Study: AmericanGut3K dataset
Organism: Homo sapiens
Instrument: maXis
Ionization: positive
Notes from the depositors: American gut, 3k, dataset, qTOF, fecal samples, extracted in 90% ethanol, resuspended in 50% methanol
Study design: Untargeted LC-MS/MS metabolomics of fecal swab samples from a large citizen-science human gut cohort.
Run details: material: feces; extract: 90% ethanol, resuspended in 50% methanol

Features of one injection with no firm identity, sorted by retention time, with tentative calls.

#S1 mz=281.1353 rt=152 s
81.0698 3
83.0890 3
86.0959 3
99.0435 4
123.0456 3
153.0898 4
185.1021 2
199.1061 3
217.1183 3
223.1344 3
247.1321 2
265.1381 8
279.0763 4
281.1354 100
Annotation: Mass differences fit CH2O2 + H2O to 217.1183. Small ions: 86.0959 C5H12N+, 81.0698 C6H9+. No confident formula. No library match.

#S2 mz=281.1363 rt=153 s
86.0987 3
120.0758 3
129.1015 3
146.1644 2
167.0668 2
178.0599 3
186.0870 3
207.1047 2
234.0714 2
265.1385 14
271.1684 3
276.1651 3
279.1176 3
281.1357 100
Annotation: Small ions: 146.1644 C7H20N3+. No confident formula. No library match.

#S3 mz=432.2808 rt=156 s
89.0583 21
130.0645 10
133.0847 32 C6H13O3+ (*CCOCCOCCO)
147.0765 2
177.1112 10 C8H17O4+ (*CCOCCOCCOCCO)
221.1385 5 C10H21O5+ (*CCOCCOCCOCCOCCO)
278.1119 2
303.0880 3
309.1835 2
371.2231 4
415.2526 100 C18H39O10+ (loss of NH3)
416.2555 24
417.2616 2
432.2775 29 C18H42NO10+ precursor
Annotation: [M+NH4]+ of C18H38O10, probably Nonaethylene glycol, OCCOCCOCCOCCOCCOCCOCCOCCOCCO. Estimated probability 0.85.
Ranked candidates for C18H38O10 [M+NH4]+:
Nonaethylene glycol, OCCOCCOCCOCCOCCOCCOCCOCCOCCO, p=85%
none of these, p=15%

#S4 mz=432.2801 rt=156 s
89.0585 33 C4H9O2+ (*CCOCCO)
90.0623 2
130.0645 3
133.0851 30 C6H13O3+ (*CCOCCOCCO)
134.0864 4
175.0976 3
177.1098 10
221.1379 4 C10H21O5+ (*CCOCCOCCOCCOCCO)
265.1582 3
327.2083 4
415.2528 100 C18H39O10+ (loss of NH3)
416.2551 14
417.2531 3
432.2812 43 C18H42NO10+ precursor
Annotation: [M+NH4]+ of C18H38O10, probably Nonaethylene glycol, OCCOCCOCCOCCOCCOCCOCCOCCOCCO. Estimated probability 0.85.
Ranked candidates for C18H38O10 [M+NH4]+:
Nonaethylene glycol, OCCOCCOCCOCCOCCOCCOCCOCCOCCO, p=85%
none of these, p=15%

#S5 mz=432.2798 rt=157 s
89.0588 26 C4H9O2+
130.0618 5
133.0843 16
134.0862 3
177.1106 17
178.1143 2
221.1360 6
265.1696 2
303.0851 2
371.2252 4 C16H35O9+ (loss of C2H7NO)
415.2542 100 C18H39O10+ (loss of NH3)
416.2559 17
430.2643 3
432.2778 41 C18H42NO10+ precursor
Annotation: [M+NH4]+ of C18H38O10; best candidate, uncertain: Nonaethylene glycol, OCCOCCOCCOCCOCCOCCOCCOCCOCCO. This ion alone may not settle the call. Estimated probability 0.52.

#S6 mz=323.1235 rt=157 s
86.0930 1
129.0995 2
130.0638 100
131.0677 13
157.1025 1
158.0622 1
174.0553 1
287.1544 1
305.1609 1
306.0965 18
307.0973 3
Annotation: Mass differences fit NH3 to 306.0965. Candidate ion formulas, none certain: C13H21ClN4NaO2+ (69% of fragment height). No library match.

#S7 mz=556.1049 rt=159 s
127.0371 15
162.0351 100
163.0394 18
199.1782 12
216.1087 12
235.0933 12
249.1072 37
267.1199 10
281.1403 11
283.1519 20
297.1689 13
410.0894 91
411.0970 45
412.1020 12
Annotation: No confident formula. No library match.

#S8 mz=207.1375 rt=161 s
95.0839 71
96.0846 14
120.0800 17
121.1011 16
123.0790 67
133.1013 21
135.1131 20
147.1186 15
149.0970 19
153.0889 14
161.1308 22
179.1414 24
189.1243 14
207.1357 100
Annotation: Mass differences fit CO to 179.1414, CH2O2 to 161.1308. Small ions: 133.1013 C10H13+, 121.1011 C9H13+. No confident formula. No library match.

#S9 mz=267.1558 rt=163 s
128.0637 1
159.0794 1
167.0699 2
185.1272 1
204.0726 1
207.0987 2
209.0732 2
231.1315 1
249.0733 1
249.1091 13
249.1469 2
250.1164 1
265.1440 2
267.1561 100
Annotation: No confident formula. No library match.

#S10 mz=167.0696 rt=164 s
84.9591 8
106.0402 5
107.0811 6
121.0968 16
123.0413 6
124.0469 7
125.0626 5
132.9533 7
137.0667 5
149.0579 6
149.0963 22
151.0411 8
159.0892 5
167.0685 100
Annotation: Mass differences fit H2O to 149.0579. No confident formula. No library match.

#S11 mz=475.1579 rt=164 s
84.0794 5
89.0588 20 C4H9O2+
133.0869 12
177.1103 5
207.1373 3
249.0729 100 C11H14NaO5+
249.1143 7
250.0775 5
267.0894 3
267.1608 4
357.2198 4
391.0614 3
459.2815 41
460.2846 11
Annotation: Best ion formula, uncertain: C22H28NaO10+. Estimated probability 0.63.

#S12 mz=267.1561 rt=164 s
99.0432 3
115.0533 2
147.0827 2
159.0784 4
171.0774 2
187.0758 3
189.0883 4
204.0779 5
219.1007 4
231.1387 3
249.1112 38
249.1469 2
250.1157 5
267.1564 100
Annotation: No confident formula. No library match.

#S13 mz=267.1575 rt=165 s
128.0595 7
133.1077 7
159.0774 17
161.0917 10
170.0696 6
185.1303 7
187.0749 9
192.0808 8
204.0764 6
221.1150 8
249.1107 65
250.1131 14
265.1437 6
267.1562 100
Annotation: Mass differences fit C2H6O to 221.1150. No confident formula. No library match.

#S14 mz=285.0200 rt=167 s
92.0497 9 C6H6N+ (*c1ccc(N)cc1)
99.0417 6
108.0430 25 C4H4N4+•
130.0163 5 C4H5ClN3+ (*Nc1ccc(Cl)nn1)
135.0809 4
137.0583 4
156.0096 100 C4H4N4OS+•
157.0159 5
181.0810 4
225.1129 6
265.1322 4
265.1504 4
283.1495 35
285.0197 65 C10H10ClN4O2S+ precursor
Annotation: [M+H]+ of C10H9ClN4O2S, probably Sulfachloropyridazine, Nc1ccc(S(=O)(=O)Nc2ccc(Cl)nn2)cc1. Estimated probability 0.75.
Ranked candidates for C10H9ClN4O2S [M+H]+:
Sulfachloropyridazine, Nc1ccc(S(=O)(=O)Nc2ccc(Cl)nn2)cc1, p=75%
Sulfaclozine, Nc1ccc(S(=O)(=O)Nc2cncc(Cl)n2)cc1, p=15%
none of these, p=10%

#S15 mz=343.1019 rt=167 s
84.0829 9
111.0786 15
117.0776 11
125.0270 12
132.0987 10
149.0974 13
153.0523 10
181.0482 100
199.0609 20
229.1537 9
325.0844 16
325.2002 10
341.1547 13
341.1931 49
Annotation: Best ion formula, uncertain: C15H19O9+.

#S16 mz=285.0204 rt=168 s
86.0953 7
92.0477 5
108.0428 22 C4H4N4+•
137.0595 6
156.0104 100 C6H6NO2S+ (*S(=O)(=O)c1ccc(N)cc1)
157.0144 5
193.0659 4
223.1292 5
225.1120 8
250.1810 4
266.1573 3
267.1525 5
283.1475 27
285.0174 44 C10H10ClN4O2S+ precursor
Annotation: [M+H]+ of C10H9ClN4O2S, probably Sulfachloropyridazine, Nc1ccc(S(=O)(=O)Nc2ccc(Cl)nn2)cc1. Estimated probability 0.75.
Ranked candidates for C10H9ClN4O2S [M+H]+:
Sulfachloropyridazine, Nc1ccc(S(=O)(=O)Nc2ccc(Cl)nn2)cc1, p=75%
Sulfaclozine, Nc1ccc(S(=O)(=O)Nc2cncc(Cl)n2)cc1, p=15%
none of these, p=10%

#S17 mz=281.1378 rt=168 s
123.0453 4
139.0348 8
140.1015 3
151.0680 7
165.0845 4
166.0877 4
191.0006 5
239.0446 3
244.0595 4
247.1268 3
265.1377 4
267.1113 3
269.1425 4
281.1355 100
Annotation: No confident formula. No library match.

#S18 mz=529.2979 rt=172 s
86.0948 52
133.0606 15 C4H9N2O3+
171.0760 11 C7H11N2O3+
181.0475 15
246.1427 71
249.1095 9 C10H13N6O2+
256.1639 32
269.1739 11
283.1419 9
284.1614 100
397.2453 81
398.2503 14
527.2495 10
529.2978 15 C23H41N6O8+ precursor
Annotation: Likely formula C23H40N6O8 ([M+H]+, ion C23H41N6O8+). Estimated probability 0.88.

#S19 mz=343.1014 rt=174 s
111.0744 4
140.0466 5
155.0699 5 C8H11O3+ (loss of C7H8O6)
181.0480 100 C9H9O4+ (loss of C6H10O5)
182.0529 15
235.0624 5
289.1730 5
309.1690 3
320.1693 4
323.1855 3
325.0899 7 C15H17O8+ (loss of H2O)
325.2078 4
341.1947 12
343.1059 6
Annotation: Best ion formula, uncertain: C15H19O9+. This scan alone may not settle the call. Estimated probability 0.78.

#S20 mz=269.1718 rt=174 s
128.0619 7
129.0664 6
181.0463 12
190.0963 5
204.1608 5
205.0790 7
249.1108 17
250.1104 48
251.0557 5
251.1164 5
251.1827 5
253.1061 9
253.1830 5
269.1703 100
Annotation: No confident formula. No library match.

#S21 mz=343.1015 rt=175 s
153.0514 7
155.0704 5 C8H11O3+ (loss of C7H8O6)
181.0481 100 C9H9O4+ (loss of C6H10O5)
199.0613 6
200.0117 5
225.1138 5
263.0851 5
283.1438 6
309.1723 9
321.0882 5
325.0911 19 C15H17O8+ (loss of H2O)
326.0791 7
341.1522 8
341.1930 12
Annotation: Best ion formula, uncertain: C15H19O9+. Estimated probability 0.60.

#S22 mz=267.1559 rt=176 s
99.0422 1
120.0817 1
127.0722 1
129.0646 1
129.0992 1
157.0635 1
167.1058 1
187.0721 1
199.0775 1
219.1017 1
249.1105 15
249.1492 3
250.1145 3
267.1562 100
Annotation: Best ion formula, uncertain: C13H24NaO4+. This ion alone may not settle the call.

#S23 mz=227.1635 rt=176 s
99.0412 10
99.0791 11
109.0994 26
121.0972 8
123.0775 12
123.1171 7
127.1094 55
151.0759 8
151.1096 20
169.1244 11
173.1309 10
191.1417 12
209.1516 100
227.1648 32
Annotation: Composition C13H23O3+; not identified further. This scan alone may not settle the call.

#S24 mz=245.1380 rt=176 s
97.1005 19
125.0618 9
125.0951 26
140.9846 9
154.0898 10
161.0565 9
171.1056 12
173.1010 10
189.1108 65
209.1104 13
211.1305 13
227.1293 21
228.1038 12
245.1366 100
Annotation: Best ion formula, uncertain: C12H21O5+.

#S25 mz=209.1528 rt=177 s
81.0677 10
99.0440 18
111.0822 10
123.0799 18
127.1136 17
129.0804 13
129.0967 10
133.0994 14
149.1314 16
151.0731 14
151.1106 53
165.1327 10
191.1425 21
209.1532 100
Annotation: Composition C13H21O2+; not identified further.

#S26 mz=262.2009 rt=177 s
99.0440 6 C5H7O2+ (loss of C8H21NO2)
109.0990 12
123.0783 9
123.1163 5 C9H15+ (loss of C4H13NO4)
127.1101 25
133.0989 6
149.1336 6
151.1109 7 C10H15O+ (loss of C3H13NO3)
167.1441 5
169.1205 8
191.1429 11 C13H19O+ (loss of H9NO3)
209.1527 46 C13H21O2+ (loss of 2 H2O + NH3)
227.1631 100 C13H23O3+ (loss of H2O + NH3)
228.1662 15
Annotation: Best ion formula, uncertain: C13H28NO4+. This scan alone may not settle the call. Estimated probability 0.81.

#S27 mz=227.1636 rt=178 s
99.0787 8
109.1007 41 C8H13+ (loss of C5H10O3)
123.0790 16
127.1100 51
133.1006 15 C10H13+ (loss of C3H10O3)
149.1309 22
151.0755 7
151.1104 35 C10H15O+ (loss of C3H8O2)
167.1432 13 C11H19O+ (loss of C2H4O2)
169.1177 14
191.1453 16
209.1530 100 C13H21O2+ (loss of H2O)
210.1587 18
227.1636 50 C13H23O3+ precursor
Annotation: Likely formula C13H22O3 ([M+H]+, ion C13H23O3+). This scan alone may not settle the call. Estimated probability 0.90.

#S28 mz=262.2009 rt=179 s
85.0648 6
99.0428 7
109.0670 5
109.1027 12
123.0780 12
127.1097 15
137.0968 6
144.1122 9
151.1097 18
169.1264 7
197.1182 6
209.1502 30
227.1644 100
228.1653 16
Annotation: Best ion formula, uncertain: C13H28NO4+. Much of the strong signal is not assigned to this ion.

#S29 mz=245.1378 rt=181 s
97.1003 8 C7H13+ (loss of C5H8O5)
107.0825 5
115.0568 4
125.0948 30 C8H13O+ (loss of C4H8O4)
135.0783 6
142.1613 4
171.0148 4
171.0973 15
189.1122 29 C9H17O4+ (loss of C3H4O)
209.1511 10
213.0967 5
221.1217 4
227.1276 33 C12H19O4+ (loss of H2O)
245.1386 100 C12H21O5+ precursor
Annotation: Likely formula C12H20O5 ([M+H]+, ion C12H21O5+). Estimated probability 0.71.
